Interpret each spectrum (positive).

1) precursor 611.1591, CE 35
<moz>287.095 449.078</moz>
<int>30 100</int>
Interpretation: Best ion formula, uncertain: C27H31O16+. A better scan would help confirm this. Much of the strong signal is not assigned to this ion. Observed at 2155 s.

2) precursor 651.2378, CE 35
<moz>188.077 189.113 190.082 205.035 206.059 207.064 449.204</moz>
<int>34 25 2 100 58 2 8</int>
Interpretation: Not annotated. Observed at 2030 s.

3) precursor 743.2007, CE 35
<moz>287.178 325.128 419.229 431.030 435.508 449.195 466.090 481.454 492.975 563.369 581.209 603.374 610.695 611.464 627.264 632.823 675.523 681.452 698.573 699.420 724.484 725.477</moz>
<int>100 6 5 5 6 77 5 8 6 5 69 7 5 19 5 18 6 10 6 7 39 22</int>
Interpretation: Formula candidates: C30H40NaO20+ (score 0.12, explains 40%); C26H40N4O19P+ (score 0.10, explains 43%). Observed at 2136 s.

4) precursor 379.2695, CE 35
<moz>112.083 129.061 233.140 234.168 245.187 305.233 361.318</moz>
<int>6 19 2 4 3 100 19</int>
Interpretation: Formula candidates: C19H39O7+ (score 0.31, explains 36%); C20H35N4O3+ (score 0.12, explains 48%). Observed at 2156 s.

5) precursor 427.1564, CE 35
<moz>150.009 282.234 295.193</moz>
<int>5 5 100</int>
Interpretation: Best ion formula, uncertain: C18H28NaO10+. A better scan would help confirm this. Observed at 2127 s.

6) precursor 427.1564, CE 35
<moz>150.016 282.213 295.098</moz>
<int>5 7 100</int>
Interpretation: Best ion formula, uncertain: C18H28NaO10+. A better scan would help confirm this. Observed at 2125 s.

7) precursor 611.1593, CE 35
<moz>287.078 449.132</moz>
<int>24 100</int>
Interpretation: Best ion formula, uncertain: C27H31O16+. A better scan would help confirm this. Observed at 2154 s.

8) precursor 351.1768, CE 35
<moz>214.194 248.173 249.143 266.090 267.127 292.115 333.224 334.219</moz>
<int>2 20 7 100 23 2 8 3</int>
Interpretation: Unknown. Observed at 2102 s.

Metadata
Listed for the study as a whole: Petroselinum crispum, blank sample
Mass spectrometer: LTQ-FT (Thermo Fisher Scientific)
Run details: treatment: cultivation shelf grown; cultivar: Paramount; organism: Petroselinum crispum; tissue: root
Data set: LC-MS analysis of parsley
Accession: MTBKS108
